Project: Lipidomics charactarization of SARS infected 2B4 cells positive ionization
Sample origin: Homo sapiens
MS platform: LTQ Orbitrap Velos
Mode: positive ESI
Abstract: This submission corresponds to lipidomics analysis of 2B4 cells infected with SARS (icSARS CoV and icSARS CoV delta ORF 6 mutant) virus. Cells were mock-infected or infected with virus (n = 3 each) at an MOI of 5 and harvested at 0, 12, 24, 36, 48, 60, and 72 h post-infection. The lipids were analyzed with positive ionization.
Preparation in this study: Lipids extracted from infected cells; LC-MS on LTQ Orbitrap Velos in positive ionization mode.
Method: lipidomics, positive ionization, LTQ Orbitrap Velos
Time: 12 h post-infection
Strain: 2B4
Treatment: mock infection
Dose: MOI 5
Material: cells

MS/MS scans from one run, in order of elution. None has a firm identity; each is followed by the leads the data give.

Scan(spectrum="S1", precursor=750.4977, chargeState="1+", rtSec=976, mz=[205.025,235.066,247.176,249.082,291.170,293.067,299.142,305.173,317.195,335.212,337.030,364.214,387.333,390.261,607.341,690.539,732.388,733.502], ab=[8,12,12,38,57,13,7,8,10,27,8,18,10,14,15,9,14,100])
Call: Composition C38H72NO13+; not identified further. A better scan would help confirm this.

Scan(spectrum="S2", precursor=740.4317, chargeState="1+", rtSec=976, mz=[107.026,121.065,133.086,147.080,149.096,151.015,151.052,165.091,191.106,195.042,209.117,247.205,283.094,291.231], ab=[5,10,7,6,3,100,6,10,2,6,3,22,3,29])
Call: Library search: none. Candidate ion formulas, none certain: C35H67NO13P+ (score 0.16, explains 100%). Small ions: 133.086 C6H13O3+, 121.065 C8H9O+.

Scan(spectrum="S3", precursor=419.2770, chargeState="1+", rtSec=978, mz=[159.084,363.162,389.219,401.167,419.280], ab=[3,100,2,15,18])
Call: Tentative composition C23H40NaO5+. Another ion of the same compound would help confirm this. Some main peaks are unassigned, so the spectrum may be mixed.
